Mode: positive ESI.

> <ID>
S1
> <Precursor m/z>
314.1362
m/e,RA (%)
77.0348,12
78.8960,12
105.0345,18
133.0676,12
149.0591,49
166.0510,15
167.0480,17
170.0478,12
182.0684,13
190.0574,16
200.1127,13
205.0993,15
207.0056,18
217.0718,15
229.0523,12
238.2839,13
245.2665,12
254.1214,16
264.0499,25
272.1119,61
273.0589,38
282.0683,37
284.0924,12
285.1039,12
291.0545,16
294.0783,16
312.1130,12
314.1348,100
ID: Ion formula probably C16H21NNaO4+. This ion alone may not settle the call. Much of the strong signal is not assigned to this ion. Elutes at 208 s.

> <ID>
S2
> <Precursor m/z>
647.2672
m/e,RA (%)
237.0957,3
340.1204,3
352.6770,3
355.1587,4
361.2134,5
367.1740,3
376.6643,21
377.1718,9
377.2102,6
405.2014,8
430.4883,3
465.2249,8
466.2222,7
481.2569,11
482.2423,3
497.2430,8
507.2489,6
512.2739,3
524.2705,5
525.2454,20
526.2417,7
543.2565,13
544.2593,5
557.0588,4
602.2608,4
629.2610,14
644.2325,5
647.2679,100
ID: Ion formula probably C31H44NaO13+. Elutes at 216 s.
Assigned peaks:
- 647.2679 = C31H44NaO13+ (precursor)
- 405.2014 = C24H30NaO4+
- 377.1718 = C22H26NaO4+
- 355.1587 = C14H27O10+
- 237.0957 = C9H17O7+

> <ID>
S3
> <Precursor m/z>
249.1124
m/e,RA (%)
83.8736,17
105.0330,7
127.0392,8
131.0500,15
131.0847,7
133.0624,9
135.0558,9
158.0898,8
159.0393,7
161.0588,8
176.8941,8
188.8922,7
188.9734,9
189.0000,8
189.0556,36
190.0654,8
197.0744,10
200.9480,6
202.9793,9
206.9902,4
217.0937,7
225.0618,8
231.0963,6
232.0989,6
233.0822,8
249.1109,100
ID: Likely formula C14H16O4 ([M+H]+, ion C14H17O4+). Elutes at 220 s.

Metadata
Organism: Citrus sinensis
Instrument: maXis 4G
Preparation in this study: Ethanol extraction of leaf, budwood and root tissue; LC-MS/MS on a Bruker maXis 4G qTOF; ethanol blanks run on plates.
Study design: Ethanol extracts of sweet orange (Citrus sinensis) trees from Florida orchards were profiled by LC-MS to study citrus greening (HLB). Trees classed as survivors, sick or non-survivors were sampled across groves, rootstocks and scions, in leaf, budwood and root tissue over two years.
This injection: strain: Hamlin scion; extract: ethanol; material: Roots
Data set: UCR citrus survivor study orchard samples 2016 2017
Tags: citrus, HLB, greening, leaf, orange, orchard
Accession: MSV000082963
